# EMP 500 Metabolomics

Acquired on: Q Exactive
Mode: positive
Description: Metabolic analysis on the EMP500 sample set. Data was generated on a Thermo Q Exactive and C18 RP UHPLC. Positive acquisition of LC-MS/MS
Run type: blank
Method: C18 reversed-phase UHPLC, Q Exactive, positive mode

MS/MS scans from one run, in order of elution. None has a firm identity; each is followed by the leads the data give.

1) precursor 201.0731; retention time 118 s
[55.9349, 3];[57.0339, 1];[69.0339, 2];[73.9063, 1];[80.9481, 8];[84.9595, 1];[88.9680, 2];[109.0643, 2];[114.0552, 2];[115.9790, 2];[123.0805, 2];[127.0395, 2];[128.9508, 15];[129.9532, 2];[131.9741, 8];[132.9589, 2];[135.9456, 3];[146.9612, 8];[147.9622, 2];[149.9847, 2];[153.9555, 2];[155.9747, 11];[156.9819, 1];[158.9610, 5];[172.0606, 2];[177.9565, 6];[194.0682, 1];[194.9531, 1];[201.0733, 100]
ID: Reads as inorganic or metal-containing ion. Estimated probability 0.80.

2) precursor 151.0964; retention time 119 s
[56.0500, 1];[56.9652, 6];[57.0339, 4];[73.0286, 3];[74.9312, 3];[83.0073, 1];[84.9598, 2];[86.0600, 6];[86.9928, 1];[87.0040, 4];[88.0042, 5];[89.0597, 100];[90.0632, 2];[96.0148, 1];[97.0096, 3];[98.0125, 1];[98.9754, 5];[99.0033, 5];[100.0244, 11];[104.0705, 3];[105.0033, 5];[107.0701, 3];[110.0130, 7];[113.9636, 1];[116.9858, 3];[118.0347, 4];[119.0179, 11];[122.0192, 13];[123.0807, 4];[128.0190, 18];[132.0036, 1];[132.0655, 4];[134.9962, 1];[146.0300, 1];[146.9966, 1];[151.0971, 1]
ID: Likely Triethylene glycol, OCCOCCOCCO (C6H14O4, [M+H]+). Estimated probability 0.79.
Annotated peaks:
- 151.0971 = precursor
- 89.0597 = C4H9O2+ (piece *CCOCCO)
Structure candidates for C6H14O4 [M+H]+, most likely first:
- 0.79 Triethylene glycol, OCCOCCOCCO
- 0.21 other

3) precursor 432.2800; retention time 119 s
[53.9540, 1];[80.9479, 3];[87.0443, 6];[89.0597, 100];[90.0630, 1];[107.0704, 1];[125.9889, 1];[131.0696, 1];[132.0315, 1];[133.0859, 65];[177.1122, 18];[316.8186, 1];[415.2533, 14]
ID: Likely Nonaethylene glycol, OCCOCCOCCOCCOCCOCCOCCOCCOCCO (C18H38O10, [M+NH4]+). Likely class: Organooxygen compounds. Estimated probability 0.88.
Annotated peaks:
- 415.2533 = C18H39O10+
- 89.0597 = C4H9O2+ (piece *CCOCCO)
- 87.0443 = C4H7O2+
Structure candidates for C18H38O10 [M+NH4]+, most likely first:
- 0.88 Nonaethylene glycol, OCCOCCOCCOCCOCCOCCOCCOCCOCCO
- 0.12 other

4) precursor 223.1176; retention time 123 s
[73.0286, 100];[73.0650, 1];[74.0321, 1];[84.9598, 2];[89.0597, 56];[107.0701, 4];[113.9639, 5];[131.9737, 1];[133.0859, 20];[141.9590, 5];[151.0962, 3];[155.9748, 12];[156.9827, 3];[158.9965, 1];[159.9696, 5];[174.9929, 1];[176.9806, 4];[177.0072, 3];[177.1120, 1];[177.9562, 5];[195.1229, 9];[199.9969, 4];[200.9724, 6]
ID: Likely 2-[2-[2-(2-hydroxyethoxy)ethoxy]ethoxy]ethyl formate, O=COCCOCCOCCOCCO (C9H18O6, [M+H]+). Likely class: Carboxylic acids and derivatives. Estimated probability 0.76.
Annotated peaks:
- 195.1229 = C8H19O5+
- 89.0597 = C4H9O2+ (piece *CCOCCO)
- 73.0286 = C3H5O2+
Structure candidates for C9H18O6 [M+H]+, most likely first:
- 0.76 2-[2-[2-(2-hydroxyethoxy)ethoxy]ethoxy]ethyl formate, O=COCCOCCOCCOCCO
- 0.24 other

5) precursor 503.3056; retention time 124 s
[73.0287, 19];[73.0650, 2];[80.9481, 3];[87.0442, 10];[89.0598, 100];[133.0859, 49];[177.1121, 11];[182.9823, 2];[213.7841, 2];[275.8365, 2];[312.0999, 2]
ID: Likely undecaethylene glycol, OCCOCCOCCOCCOCCOCCOCCOCCOCCOCCOCCO (C22H46O12, [M+H]+). Likely class: Organooxygen compounds. Estimated probability 0.85.
Annotated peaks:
- 89.0598 = C4H9O2+ (piece *CCOCCO)
- 87.0442 = C4H7O2+
- 73.0287 = C3H5O2+
Structure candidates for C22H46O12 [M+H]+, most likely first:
- 0.85 undecaethylene glycol, OCCOCCOCCOCCOCCOCCOCCOCCOCCOCCOCCO
- 0.15 other

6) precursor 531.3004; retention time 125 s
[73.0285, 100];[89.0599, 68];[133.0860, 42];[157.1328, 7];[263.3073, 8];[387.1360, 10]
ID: Tentative composition C23H47O13+. Estimated probability 0.70.
Annotated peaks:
- 89.0599 = C4H9O2+
- 73.0285 = C3H5O2+
Structure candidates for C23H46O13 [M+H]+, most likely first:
- 0.11 O=C(O)CCOCCOCCOCCOCCOCCOCCOCCOCCOCCOCCO
- 0.07 O=COCCOCCOCCOCCOCCOCCOCCOCCOCCOCCOCCO (in silico)
- 0.06 COC(=O)COCCOCCOCCOCCOCCOCCOCCOCCOCCOCCO
- 0.76 other

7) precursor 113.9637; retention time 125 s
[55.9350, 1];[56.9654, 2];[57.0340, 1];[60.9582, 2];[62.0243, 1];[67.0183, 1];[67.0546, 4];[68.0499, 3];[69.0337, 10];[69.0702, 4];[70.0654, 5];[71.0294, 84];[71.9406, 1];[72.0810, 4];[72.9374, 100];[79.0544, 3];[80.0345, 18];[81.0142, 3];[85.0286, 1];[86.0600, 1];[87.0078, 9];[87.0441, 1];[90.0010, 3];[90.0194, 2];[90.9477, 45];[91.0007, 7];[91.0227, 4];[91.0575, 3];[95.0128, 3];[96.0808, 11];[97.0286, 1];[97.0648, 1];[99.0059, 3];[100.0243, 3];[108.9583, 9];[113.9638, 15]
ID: Probably not a sample metabolite as such: iron adduct ion, FeC2H4NO+. A better scan would help confirm this. Estimated probability 0.95.

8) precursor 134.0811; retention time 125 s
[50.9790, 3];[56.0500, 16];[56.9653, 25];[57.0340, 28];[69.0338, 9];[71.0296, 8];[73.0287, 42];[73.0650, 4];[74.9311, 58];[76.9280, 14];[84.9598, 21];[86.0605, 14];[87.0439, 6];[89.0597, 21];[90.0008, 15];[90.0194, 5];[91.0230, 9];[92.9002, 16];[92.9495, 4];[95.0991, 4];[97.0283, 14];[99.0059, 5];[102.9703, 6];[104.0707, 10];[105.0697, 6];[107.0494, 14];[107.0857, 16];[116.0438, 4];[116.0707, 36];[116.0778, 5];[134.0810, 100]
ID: Precursor loses H2O to 116.0707, CH2O to 104.0707, CH3NO to 89.0597. Small ions: 116.0707 C5H10NO2+, 104.0707 C4H10NO2+, 89.0597 C4H9O2+, 87.0439 C4H7O2+, 86.0605 C4H8NO+, 73.0650 C4H9O+, 73.0287 C3H5O2+, 57.0340 C3H5O+, 56.0500 C3H6N+. Often a marker: 89.0597 (polyethylene glycol unit); isomers are possible.

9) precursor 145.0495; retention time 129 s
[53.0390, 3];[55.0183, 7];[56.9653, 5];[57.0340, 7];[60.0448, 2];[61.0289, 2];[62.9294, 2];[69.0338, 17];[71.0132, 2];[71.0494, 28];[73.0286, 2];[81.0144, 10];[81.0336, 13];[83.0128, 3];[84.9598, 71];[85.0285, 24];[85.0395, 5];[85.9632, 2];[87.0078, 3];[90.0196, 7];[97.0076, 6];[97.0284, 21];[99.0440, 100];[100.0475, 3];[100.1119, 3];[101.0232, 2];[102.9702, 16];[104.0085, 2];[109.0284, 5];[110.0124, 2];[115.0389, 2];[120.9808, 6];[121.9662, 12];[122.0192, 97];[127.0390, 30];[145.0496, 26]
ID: Tentative composition C6H9O4+. Estimated probability 0.88.
Annotated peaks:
- 145.0496 = precursor
- 127.0390 = C6H7O3+
- 109.0284 = C6H5O2+
- 99.0440 = C5H7O2+
- 97.0284 = C5H5O2+
- 85.0285 = C4H5O2+
- 81.0336 = C5H5O+
- 71.0494 = C4H7O+
- 69.0338 = C4H5O+
- 57.0340 = C3H5O+
- 55.0183 = C3H3O+

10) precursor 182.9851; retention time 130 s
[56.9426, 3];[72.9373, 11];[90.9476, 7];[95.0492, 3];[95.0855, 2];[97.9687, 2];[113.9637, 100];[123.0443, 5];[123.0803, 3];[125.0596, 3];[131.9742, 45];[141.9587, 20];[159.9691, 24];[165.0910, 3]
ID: Reads as inorganic or metal-containing ion. Estimated probability 0.80.

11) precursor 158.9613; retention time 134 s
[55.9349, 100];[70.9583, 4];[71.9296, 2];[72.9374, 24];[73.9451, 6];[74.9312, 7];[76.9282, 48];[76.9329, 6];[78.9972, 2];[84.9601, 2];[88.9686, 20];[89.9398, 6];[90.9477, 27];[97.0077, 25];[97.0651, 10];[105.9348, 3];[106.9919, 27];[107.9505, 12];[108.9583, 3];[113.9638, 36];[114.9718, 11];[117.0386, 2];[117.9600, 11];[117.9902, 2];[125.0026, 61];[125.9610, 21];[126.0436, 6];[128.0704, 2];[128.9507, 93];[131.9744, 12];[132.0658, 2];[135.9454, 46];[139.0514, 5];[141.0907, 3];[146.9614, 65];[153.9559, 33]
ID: Reads as inorganic or metal-containing ion. Estimated probability 0.80.

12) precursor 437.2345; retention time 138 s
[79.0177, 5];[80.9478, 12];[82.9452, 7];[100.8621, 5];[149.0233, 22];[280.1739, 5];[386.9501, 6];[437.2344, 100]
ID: Ion formula C18H38NaO10+; adduct and structure open. Another ion of the same compound would help confirm this.

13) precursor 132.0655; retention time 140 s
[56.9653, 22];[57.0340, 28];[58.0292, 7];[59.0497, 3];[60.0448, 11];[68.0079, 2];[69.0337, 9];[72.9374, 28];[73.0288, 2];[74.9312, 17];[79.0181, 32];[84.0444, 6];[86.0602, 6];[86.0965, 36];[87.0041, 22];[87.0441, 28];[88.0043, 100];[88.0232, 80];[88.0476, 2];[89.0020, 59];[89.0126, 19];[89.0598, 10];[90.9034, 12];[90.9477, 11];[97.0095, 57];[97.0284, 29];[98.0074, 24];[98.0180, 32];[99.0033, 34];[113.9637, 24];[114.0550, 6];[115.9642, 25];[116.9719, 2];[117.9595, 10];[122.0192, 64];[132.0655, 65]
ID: Tentative composition C5H10NO3+. This spectrum alone may not be enough to confirm it. Much of the strong signal is not assigned to this ion.

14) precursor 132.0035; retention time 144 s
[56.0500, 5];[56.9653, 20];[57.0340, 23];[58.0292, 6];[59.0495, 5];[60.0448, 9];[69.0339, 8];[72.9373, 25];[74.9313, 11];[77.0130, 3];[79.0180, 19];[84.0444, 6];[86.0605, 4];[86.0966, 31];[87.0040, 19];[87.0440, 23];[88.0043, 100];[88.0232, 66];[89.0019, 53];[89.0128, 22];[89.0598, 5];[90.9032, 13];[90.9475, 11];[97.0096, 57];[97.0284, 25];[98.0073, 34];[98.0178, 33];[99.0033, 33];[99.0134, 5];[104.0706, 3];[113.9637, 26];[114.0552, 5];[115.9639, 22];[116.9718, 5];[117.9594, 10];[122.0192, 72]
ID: No annotation.

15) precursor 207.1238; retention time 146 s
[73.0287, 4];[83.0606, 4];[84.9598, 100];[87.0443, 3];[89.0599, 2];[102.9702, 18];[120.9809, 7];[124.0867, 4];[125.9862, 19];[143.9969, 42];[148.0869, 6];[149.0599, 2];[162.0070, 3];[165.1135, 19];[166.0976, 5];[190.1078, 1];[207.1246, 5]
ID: Tentative composition C10H15N4O+. Another ion of the same compound would help confirm this. Much of the strong signal is not assigned to this ion.

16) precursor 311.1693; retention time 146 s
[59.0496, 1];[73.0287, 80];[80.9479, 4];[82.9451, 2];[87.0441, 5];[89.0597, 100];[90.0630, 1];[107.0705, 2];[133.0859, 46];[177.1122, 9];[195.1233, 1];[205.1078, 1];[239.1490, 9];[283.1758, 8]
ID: Likely O=COCCOCCOCCOCCOCCOCCO (C13H26O8, [M+H]+). Likely class: Carboxylic acids and derivatives. Estimated probability 0.71.
Annotated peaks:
- 283.1758 = C12H27O7+
- 239.1490 = C10H23O6+
- 89.0597 = C4H9O2+ (piece *CCOCCO)
- 87.0441 = C4H7O2+
- 73.0287 = C3H5O2+
Structure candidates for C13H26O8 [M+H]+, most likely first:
- 0.71 O=COCCOCCOCCOCCOCCOCCO
- 0.03 O=C(O)CCOCCOCCOCCOCCOCCO
- 0.26 other
